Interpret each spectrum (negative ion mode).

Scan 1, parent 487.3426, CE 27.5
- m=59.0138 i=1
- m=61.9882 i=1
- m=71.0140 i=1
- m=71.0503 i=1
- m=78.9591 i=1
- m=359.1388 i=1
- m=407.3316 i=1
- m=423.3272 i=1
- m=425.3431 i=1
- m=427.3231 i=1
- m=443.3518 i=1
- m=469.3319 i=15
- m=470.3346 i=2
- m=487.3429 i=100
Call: Losses from the precursor: H2O to 469.3319. [M-H]- of C30H48O5; best candidate, uncertain: euscaphic acid, CC1CCC2(C(=O)O)CCC3(C)C(=CCC4C5(C)CC(O)C(O)C(C)(C)C5CCC43C)C2C1(C)O.

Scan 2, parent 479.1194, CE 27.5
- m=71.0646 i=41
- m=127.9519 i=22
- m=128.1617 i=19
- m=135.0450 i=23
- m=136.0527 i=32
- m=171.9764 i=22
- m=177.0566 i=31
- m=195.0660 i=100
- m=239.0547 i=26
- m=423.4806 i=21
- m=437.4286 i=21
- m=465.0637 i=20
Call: Best ion formula, uncertain: C22H23O12-.

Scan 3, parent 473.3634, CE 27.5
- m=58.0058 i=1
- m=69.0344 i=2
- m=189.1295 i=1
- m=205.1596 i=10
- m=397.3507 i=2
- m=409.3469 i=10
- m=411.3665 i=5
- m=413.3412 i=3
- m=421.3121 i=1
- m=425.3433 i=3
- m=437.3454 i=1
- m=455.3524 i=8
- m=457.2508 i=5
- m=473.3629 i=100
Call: Composition C30H49O4-; not identified further.

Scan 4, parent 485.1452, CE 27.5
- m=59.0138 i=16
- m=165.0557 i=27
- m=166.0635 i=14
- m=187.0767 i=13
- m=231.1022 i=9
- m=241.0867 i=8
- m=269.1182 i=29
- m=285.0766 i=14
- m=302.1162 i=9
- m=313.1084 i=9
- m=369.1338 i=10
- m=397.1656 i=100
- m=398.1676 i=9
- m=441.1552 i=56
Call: Losses from the precursor: CO2 to 441.1552. Best ion formula, uncertain: C25H25O10-.

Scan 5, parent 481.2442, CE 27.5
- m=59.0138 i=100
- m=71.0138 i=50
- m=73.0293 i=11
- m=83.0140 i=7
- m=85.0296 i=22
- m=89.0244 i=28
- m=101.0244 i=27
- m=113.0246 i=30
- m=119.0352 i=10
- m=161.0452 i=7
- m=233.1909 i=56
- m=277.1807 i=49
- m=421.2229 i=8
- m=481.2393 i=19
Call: Best ion formula, uncertain: C25H37O9-.
Ranked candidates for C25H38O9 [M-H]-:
Fraxinuacidoside, CC1=CC(C2=C(C)CCC(OC3OC(CO)C(O)C(O)C3O)C2(C)C)C(C=C(C)C(=O)O)OC1 (0.13)
2-Glucopyranosylatractyligenin, C=C1C2CCC3C4(C)CC(OC5OC(CO)C(O)C(O)C5O)CC(C(=O)O)C4CCC3(C2)C1O (0.07)
other (0.80)

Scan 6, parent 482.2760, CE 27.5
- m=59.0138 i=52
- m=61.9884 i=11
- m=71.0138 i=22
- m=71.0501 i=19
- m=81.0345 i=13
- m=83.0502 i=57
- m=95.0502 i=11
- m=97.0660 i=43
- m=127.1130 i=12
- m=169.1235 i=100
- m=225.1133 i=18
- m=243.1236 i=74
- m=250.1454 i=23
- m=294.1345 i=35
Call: Best ion formula, uncertain: C25H40NO8-.

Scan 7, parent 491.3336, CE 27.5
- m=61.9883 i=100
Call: Candidate ion formulas, none certain: C24H47N2O8- (77% of fragment height).

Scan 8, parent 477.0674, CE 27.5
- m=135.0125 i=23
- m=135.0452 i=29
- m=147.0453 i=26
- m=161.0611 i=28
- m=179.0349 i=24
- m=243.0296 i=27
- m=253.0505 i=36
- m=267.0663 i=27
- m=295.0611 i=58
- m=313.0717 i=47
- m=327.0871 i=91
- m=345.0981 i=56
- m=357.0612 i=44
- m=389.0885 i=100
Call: Best ion formula, uncertain: C21H17O13-.

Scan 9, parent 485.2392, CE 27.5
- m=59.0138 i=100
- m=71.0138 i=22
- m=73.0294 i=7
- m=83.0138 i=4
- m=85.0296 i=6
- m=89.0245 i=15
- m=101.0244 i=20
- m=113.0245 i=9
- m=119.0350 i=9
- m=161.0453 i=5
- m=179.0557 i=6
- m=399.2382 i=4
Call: Best ion formula, uncertain: C24H37O10-.

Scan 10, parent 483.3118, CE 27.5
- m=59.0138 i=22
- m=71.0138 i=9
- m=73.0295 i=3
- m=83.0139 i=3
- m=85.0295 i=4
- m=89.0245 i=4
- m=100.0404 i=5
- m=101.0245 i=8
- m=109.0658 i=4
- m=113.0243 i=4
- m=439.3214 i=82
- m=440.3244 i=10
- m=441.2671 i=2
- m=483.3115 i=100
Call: Likely formula C30H44O5 ([M-H]-, ion C30H43O5-).

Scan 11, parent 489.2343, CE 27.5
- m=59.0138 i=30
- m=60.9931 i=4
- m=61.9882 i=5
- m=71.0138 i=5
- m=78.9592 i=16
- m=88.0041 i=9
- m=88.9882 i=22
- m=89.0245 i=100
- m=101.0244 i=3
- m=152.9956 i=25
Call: Best ion formula, uncertain: C23H37O11-.

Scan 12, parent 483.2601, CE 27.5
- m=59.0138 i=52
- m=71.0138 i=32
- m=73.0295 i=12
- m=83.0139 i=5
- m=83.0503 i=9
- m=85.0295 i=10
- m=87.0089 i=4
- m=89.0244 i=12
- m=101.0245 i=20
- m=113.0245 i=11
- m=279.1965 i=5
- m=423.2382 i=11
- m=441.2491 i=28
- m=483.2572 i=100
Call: By mass alone: 101.0245 C4H5O3-, 89.0244 C3H5O3-, 73.0295 C3H5O2-, 71.0138 C3H3O2-, 59.0138 C2H3O2-. Often a marker: 89.0244 (lactate); isomers are possible.

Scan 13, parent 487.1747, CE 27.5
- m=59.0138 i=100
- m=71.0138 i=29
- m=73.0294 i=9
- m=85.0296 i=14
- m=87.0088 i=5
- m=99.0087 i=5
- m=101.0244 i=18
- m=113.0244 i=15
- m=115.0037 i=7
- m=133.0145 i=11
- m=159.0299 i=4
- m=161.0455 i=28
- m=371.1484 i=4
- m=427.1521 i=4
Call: Best ion formula, uncertain: C23H32ClO9-.

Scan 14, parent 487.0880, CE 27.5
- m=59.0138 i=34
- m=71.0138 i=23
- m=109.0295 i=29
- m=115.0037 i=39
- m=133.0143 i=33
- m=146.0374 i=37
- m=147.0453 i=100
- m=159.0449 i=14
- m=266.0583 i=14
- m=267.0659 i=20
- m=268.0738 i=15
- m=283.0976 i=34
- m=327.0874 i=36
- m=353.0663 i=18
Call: Best ion formula, uncertain: C23H19O12-.

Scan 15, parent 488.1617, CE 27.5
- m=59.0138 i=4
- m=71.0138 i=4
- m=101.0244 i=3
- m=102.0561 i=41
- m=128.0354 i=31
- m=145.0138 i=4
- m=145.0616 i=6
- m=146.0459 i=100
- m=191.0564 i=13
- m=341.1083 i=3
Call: By mass alone: 146.0459 C5H8NO4-, 128.0354 C5H6NO3-, 102.0561 C4H8NO2-.

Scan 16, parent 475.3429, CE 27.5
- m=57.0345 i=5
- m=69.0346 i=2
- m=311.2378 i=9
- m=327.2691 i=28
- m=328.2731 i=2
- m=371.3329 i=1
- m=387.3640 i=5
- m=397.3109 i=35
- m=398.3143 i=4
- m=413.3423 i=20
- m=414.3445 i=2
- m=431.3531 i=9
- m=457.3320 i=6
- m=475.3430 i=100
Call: Losses from the precursor: CO2 to 431.3531. Likely formula C29H48O5 ([M-H]-, ion C29H47O5-).

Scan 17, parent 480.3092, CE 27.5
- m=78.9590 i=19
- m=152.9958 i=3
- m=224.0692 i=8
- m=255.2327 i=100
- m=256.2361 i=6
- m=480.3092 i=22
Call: Likely formula C23H48NO7P ([M-H]-, ion C23H47NO7P-).
Ranked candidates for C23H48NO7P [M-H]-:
CCCCCCCCCCCCCCCC(=O)OCC(O)COP(=O)(O)OCCN(C)C (0.30)
other (0.70)

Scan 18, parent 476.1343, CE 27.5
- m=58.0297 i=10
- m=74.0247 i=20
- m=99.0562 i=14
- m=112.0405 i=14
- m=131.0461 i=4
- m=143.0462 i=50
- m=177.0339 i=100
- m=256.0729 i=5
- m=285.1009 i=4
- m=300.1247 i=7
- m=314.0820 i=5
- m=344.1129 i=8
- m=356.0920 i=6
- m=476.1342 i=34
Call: By mass alone: 143.0462 C5H7N2O3-, 112.0405 C5H6NO2-, 99.0562 C4H7N2O-, 74.0247 C2H4NO2-, 58.0297 C2H4NO-. Often a marker: 74.0247 (glycinate); isomers are possible. Candidate ion formulas, none certain: C18H26N3O10S- (98% of fragment height).

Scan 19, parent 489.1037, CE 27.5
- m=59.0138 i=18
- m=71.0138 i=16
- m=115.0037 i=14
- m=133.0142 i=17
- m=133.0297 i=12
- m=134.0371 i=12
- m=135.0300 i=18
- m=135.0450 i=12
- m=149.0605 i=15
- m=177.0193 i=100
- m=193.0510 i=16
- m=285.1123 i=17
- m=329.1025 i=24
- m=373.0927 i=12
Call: Best ion formula, uncertain: C23H21O12-.

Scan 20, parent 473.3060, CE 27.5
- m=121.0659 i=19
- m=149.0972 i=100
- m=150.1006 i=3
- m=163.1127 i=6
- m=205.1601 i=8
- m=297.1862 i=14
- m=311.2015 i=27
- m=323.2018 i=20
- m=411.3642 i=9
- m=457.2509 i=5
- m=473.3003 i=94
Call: By mass alone: 163.1127 C11H15O-, 149.0972 C10H13O-, 121.0659 C8H9O-. Candidate ion formulas, none certain: C32H41O3- (69% of fragment height). If right, neutral C32H42O3, [M-H]-.

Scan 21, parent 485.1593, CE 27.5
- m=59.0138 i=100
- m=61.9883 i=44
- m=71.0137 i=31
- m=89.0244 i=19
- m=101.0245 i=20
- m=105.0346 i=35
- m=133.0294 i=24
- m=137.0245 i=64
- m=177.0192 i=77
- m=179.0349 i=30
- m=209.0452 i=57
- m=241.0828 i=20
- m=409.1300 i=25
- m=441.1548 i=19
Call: By mass alone: 101.0245 C4H5O3-, 89.0244 C3H5O3-, 71.0137 C3H3O2-, 59.0138 C2H3O2-. Often a marker: 89.0244 (lactate); isomers are possible.

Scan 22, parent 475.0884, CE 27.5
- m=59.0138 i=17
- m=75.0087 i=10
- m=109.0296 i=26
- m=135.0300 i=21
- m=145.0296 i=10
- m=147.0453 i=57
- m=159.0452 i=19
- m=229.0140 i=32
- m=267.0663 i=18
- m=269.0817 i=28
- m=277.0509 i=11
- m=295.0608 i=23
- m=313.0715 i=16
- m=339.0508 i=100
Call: Best ion formula, uncertain: C22H19O12-.

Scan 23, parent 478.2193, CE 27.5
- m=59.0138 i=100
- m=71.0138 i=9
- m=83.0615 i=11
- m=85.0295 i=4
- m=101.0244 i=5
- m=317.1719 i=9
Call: Best ion formula, uncertain: C23H32N3O8-.

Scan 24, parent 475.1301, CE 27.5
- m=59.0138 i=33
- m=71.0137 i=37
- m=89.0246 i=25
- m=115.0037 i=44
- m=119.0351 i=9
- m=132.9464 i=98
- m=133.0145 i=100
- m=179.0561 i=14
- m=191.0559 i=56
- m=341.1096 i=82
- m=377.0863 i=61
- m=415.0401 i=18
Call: Best ion formula, uncertain: C16H27O16-.

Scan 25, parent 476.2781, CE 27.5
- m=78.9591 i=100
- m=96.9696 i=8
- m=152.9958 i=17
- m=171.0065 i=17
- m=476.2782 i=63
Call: [M-H]- of C23H44NO7P; probably GP-NAE 18:2, CCCCCC=CCC=CCCCCCCCC(=O)NCCOP(=O)(O)OCC(O)CO or a near isomer.
Ranked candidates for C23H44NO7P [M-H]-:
GP-NAE 18:2, CCCCCC=CCC=CCCCCCCCC(=O)NCCOP(=O)(O)OCC(O)CO (0.78)
other (0.22)

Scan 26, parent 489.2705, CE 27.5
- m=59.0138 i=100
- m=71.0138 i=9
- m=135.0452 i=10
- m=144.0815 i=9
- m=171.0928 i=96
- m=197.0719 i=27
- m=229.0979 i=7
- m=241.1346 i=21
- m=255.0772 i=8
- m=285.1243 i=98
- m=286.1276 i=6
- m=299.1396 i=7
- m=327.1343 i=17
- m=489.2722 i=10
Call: By mass alone: 171.0928 C11H11N2-, 71.0138 C3H3O2-, 59.0138 C2H3O2-.

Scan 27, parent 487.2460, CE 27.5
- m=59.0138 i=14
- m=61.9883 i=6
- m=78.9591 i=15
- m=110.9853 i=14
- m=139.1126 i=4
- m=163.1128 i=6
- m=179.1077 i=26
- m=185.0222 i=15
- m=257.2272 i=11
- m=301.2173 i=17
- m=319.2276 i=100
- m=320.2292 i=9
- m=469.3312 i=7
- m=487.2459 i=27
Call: By mass alone: 163.1128 C11H15O-, 59.0138 C2H3O2-.

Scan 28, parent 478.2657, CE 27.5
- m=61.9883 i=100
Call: Candidate ion formulas, none certain: C22H40NO10- (68% of fragment height).

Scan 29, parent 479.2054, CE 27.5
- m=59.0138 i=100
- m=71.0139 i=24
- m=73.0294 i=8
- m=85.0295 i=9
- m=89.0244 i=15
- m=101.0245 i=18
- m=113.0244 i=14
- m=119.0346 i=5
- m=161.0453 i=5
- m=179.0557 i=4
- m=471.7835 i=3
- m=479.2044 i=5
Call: By mass alone: 113.0244 C5H5O3-, 101.0245 C4H5O3-, 89.0244 C3H5O3-, 71.0139 C3H3O2-, 59.0138 C2H3O2-. Often a marker: 89.0244 (lactate); isomers are possible.

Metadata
Species named by the depositors: Adiantum capillus-veneris
MS platform: Q Exactive
Data set: Reference metabolome of Adiantum capillus-veneris, several tissues, redundant spectra removed
